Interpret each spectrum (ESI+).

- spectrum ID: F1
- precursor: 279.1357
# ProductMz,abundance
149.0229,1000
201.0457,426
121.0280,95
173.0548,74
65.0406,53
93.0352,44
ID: Best ion formula, uncertain: C14H19N2O4+. This spectrum alone may not be enough to confirm it. Eluted at 2397 s.
Annotated peaks: 121.0280 C7H5O2+ | 149.0229 C8H5O3+ | 173.0548 C6H9N2O4+

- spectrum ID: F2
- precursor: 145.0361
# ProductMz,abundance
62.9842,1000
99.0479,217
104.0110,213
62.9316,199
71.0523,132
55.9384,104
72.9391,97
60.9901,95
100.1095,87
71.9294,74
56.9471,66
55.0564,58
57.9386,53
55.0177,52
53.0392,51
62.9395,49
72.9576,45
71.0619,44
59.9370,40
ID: Fragments with one fitting formula: 55.0177 C3H3O+, 53.0392 C4H5+. Eluted at 2429 s.

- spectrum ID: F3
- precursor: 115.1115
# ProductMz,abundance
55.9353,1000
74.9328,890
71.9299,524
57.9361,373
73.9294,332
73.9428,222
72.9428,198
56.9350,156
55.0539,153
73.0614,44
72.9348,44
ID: Best ion formula, uncertain: C7H15O+. Some main peaks are unassigned, so the spectrum may be mixed. Eluted at 2422 s.

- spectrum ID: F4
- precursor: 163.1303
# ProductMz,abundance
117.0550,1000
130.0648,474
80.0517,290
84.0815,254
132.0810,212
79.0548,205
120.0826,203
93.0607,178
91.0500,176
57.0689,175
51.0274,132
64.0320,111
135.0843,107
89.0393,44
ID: Fragments with one fitting formula: 57.0689 C4H9+. Eluted at 2400 s.

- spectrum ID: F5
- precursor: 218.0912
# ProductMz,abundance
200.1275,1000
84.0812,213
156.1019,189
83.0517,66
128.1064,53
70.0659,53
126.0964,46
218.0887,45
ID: Fragments with one fitting formula: 84.0812 C5H10N+, 70.0659 C4H8N+. Often a marker: 84.0812 (lysine or pipecolate immonium); isomers are possible. Eluted at 2376 s.

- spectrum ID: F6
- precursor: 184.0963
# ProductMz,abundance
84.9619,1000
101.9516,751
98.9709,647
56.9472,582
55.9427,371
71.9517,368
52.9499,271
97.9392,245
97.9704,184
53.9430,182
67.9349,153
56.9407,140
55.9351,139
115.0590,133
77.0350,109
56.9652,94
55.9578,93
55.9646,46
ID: Best ion formula, uncertain: C9H14NO3+. Some main peaks are unassigned, so the spectrum may be mixed. Eluted at 2421 s.

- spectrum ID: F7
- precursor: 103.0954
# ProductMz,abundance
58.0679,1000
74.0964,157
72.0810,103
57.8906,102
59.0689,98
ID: Not annotated. Eluted at 2361 s.

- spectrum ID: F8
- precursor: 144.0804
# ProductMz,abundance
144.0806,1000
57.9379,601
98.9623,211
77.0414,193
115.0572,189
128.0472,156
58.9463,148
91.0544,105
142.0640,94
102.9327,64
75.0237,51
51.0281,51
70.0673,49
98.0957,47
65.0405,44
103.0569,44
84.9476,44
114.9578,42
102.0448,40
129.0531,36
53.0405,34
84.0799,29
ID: Best ion formula, uncertain: C10H10N+. This spectrum alone may not be enough to confirm it. Some main peaks are unassigned, so the spectrum may be mixed. Eluted at 2399 s.

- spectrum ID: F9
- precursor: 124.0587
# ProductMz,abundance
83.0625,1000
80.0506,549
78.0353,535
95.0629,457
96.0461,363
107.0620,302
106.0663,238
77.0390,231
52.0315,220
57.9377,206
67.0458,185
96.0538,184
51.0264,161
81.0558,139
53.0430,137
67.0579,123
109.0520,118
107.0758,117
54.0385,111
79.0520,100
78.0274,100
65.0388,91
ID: Not annotated. Eluted at 2374 s.

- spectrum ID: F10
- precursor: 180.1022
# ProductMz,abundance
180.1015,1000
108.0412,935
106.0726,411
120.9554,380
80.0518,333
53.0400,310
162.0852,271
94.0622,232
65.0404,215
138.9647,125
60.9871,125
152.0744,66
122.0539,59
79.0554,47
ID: Best ion formula, uncertain: C10H14NO2+. Some main peaks are unassigned, so the spectrum may be mixed. Eluted at 2431 s.

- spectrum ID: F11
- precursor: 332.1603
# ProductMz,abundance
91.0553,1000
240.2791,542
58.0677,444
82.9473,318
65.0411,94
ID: Best ion formula, uncertain: C17H22N3O4+. Eluted at 2347 s.

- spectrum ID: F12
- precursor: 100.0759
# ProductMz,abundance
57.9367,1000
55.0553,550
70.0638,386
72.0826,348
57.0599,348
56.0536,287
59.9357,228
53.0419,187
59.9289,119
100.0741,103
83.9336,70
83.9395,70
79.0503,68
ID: Best ion formula, uncertain: C5H10NO+. This spectrum alone may not be enough to confirm it. Some main peaks are unassigned, so the spectrum may be mixed. Eluted at 2401 s.

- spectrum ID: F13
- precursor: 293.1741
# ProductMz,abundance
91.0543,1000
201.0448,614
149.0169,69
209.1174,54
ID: C17H25O4+; most likely C17H24O4 as [M+H]+. No structure assigned. Eluted at 2395 s.
Annotated peaks: 91.0543 C7H7+ | 209.1174 C12H17O3+ (loss of C5H8O)
Ranked candidates for C17H24O4 [M+H]+: 0.08 10-oxo-10-phenylmethoxydecanoic acid, O=C(O)CCCCCCCCC(=O)OCc1ccccc1 | 0.06 6-O-benzyl 1-O-butyl hexanedioate, CCCCOC(=O)CCCCC(=O)OCc1ccccc1 | 0.86 none of these

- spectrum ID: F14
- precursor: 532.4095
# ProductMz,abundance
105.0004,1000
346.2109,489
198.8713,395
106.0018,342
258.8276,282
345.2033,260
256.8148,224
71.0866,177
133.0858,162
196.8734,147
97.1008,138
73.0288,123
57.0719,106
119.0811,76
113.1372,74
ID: The ion is C30H59O5S+. The selected precursor is its M+1 isotope peak. Eluted at 2379 s.

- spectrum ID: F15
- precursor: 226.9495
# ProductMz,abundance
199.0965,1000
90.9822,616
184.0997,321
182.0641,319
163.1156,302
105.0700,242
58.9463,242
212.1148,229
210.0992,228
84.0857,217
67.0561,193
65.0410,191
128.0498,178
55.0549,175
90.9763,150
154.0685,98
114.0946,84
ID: Not annotated. Eluted at 2383 s.

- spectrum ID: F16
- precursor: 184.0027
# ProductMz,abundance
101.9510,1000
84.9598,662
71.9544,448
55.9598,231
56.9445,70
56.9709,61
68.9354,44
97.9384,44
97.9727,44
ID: Reads as inorganic or metal-containing ion. Eluted at 2409 s.

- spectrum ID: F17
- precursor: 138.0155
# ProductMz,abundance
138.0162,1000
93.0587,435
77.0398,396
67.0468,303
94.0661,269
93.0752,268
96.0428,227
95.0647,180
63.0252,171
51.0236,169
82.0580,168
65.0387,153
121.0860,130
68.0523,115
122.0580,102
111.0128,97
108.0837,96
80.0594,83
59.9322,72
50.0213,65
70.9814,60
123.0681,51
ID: Fragments with one fitting formula: 77.0398 C6H5+. Eluted at 2348 s.

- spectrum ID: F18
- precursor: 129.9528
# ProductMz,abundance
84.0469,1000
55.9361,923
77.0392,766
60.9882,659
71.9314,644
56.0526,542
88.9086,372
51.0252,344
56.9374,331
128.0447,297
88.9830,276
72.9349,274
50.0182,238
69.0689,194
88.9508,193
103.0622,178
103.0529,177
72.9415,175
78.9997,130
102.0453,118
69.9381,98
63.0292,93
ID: Unassigned. Eluted at 2425 s.

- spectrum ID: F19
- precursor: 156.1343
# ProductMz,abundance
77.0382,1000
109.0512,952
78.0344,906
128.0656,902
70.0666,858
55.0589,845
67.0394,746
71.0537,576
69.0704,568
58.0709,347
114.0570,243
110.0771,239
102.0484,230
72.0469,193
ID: Unassigned. Eluted at 2365 s.

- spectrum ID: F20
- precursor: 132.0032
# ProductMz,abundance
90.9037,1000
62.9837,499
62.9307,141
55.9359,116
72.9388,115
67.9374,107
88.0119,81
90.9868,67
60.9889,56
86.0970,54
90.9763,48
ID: Reads as inorganic or metal-containing ion. Eluted at 2412 s.

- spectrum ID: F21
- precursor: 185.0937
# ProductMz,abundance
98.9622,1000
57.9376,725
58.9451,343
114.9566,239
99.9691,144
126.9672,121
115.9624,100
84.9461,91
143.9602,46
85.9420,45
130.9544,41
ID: Reads as inorganic or metal-containing ion. Eluted at 2371 s.

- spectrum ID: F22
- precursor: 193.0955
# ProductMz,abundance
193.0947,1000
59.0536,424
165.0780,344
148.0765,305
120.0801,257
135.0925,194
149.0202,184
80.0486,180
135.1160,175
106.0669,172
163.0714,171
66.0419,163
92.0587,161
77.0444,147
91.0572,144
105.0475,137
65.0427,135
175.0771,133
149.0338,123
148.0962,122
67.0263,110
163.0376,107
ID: Fragments with one fitting formula: 148.0962 C6H14NO3+. Eluted at 2371 s.

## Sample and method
Source given for the study: vinegar
MS platform: Agilent 5977B,  TripleTOF5600
Sample metadata: material: commercial vinegar
Title: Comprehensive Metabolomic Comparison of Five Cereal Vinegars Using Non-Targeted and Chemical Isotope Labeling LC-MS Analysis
